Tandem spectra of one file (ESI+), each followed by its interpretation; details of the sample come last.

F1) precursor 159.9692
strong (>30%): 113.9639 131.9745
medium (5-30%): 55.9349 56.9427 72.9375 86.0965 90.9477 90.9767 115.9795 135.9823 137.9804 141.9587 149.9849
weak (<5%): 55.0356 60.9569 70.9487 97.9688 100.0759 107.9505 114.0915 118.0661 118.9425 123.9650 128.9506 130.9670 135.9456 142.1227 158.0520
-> Reads as inorganic or metal-containing ion. RT = 5.1 min

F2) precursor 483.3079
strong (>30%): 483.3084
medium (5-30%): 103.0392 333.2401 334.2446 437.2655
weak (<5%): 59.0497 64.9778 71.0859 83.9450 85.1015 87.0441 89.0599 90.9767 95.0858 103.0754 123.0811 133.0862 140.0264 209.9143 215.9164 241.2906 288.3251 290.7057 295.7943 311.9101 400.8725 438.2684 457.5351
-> Mass differences fit C2H6O to 437.2655. Tentative composition C28H44NaO5+. This scan alone may not settle the call. RT = 5.1 min

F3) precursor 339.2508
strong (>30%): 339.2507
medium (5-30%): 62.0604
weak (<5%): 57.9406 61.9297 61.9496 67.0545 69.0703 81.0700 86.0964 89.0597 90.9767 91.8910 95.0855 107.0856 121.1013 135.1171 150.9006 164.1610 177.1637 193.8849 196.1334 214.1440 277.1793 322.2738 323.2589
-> The ion is C18H36NaO4+. RT = 5.1 min

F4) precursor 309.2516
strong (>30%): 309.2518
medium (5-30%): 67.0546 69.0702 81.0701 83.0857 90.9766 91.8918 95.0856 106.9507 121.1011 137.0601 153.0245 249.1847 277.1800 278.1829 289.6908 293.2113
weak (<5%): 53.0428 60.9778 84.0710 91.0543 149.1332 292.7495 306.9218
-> Small ions: 95.0856 C7H11+, 81.0701 C6H9+, 67.0546 C5H7+. No confident formula. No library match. RT = 5.1 min

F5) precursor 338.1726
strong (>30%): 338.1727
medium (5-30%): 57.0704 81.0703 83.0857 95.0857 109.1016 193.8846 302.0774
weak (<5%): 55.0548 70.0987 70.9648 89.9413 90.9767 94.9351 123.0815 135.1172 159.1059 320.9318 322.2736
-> Tentatively piperettine, O=C(CCCCC=Cc1ccc2c(c1)OCO2)N1CCCCC1 (C19H25NO3, [M+Na]+). Likely class: Benzodioxoles. This ion alone may not settle the call. RT = 5.1 min

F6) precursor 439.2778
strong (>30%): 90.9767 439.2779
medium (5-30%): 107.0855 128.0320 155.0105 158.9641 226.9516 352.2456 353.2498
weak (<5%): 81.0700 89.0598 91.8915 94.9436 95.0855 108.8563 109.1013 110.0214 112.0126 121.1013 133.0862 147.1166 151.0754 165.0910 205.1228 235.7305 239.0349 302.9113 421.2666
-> Likely formula C21H40N2O6 ([M+Na]+, ion C21H40N2NaO6+). RT = 5.2 min

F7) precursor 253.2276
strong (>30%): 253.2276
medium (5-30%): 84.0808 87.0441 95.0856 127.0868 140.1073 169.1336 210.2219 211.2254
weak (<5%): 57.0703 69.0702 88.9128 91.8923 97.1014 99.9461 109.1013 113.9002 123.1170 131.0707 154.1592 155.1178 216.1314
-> Mass differences fit HNCO to 210.2219. Tentative composition C15H29N2O+. RT = 5.2 min

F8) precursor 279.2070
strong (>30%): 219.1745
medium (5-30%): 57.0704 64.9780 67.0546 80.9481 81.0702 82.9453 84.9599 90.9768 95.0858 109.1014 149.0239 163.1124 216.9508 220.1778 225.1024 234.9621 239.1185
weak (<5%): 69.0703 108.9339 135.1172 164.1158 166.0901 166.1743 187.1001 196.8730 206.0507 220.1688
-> Likely formula C16H26N2O2 ([M+H]+, ion C16H27N2O2+). Likely class: Benzene and substituted derivatives. This scan alone may not settle the call. RT = 5.2 min.
Chance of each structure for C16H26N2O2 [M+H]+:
  (3,5-ditert-butyl-4-hydroxyphenyl)methylurea, CC(C)(C)c1cc(CNC(N)=O)cc(C(C)(C)C)c1O, p=0.27
  CN(Cc1cc(C(C)(C)C)c(O)c(C(C)(C)C)c1)N=O (in silico), p=0.09
  not listed, p=0.64

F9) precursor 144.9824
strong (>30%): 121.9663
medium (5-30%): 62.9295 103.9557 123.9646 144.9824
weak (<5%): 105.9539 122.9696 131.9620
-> Reads as inorganic or metal-containing ion. RT = 5.2 min

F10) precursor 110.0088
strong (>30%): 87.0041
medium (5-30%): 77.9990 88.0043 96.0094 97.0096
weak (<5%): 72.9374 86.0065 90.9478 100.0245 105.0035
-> Probably not a sample metabolite as such: magnesium adduct ion, MgC3H4NO2+. RT = 5.2 min

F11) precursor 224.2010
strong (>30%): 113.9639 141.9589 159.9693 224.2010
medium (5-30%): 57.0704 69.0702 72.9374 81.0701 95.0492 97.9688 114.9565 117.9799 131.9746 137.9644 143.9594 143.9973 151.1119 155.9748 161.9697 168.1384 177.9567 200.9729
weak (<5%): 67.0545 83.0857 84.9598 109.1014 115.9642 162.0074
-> Mass differences fit C4H8 to 168.1384. Main product ions: 168.1384 C10H18NO+, 151.1119 C10H15O+, 95.0492 C6H7O+, 81.0701 C6H9+, 69.0702 C5H9+, 57.0704 C4H9+. The ion is C14H26NO+. Much of the strong signal is not assigned to this ion. RT = 5.2 min

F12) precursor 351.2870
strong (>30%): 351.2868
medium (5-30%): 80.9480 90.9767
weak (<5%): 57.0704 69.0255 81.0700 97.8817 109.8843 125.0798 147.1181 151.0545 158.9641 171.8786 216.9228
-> Small ions: 81.0700 C6H9+, 57.0704 C4H9+. No confident formula. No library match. RT = 5.2 min

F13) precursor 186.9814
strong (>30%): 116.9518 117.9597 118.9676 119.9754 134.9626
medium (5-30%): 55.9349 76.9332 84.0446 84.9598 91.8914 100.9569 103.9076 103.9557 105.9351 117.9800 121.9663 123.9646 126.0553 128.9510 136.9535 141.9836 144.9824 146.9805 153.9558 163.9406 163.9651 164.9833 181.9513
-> Reads as inorganic or metal-containing ion. RT = 5.2 min

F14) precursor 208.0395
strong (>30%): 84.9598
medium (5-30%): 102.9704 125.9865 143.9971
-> Probably not a sample metabolite as such: calcium adduct ion, CaC7H10N3O2+. RT = 5.3 min

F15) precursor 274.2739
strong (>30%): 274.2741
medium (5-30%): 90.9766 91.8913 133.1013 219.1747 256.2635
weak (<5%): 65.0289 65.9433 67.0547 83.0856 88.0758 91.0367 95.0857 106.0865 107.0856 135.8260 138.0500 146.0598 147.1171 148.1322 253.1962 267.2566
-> Mass differences fit H2O to 256.2635. The ion is C16H36NO2+. This scan alone may not settle the call. RT = 5.3 min

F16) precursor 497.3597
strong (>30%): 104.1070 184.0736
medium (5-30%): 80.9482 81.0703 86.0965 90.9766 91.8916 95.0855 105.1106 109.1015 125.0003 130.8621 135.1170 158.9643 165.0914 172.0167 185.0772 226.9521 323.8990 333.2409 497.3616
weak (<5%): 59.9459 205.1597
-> Small ions: 109.1015 C8H13+, 104.1070 C5H14NO+, 86.0965 C5H12N+. Possible markers: 104.1070 (choline). No confident formula. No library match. RT = 5.3 min

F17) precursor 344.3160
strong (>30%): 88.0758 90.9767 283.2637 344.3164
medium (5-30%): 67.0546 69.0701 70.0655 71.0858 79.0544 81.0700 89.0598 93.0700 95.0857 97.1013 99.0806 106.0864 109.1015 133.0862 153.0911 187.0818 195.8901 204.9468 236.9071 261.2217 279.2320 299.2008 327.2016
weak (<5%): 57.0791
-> Likely formula C20H41NO3 ([M+H]+, ion C20H42NO3+). Likely class: Fatty Acyls. RT = 5.3 min.
Chance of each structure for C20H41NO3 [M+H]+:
  N,N-bis(2-hydroxyethyl)hexadecanamide, CCCCCCCCCCCCCCCC(=O)N(CCO)CCO, p=0.34
  not listed, p=0.66

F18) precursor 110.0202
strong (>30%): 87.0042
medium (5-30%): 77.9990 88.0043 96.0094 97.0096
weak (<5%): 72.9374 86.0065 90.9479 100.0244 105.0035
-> Probably not a sample metabolite as such: magnesium adduct ion, MgC2H4N3O+. RT = 5.3 min

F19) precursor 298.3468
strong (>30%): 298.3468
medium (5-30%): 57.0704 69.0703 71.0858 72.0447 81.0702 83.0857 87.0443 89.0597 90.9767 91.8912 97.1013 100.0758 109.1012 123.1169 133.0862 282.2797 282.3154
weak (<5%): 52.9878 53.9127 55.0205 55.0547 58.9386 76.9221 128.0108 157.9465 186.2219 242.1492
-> The ion is C20H44N+. RT = 5.3 min

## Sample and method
Organism: Homo sapiens
MS platform: Q Exactive
Preparation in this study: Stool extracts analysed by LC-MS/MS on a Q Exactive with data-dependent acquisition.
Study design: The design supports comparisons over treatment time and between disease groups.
Material: feces
Time: week 1
Clinical group: inflammatory bowel disease
Data set: Untargeted Metabolomics Samples UCSD
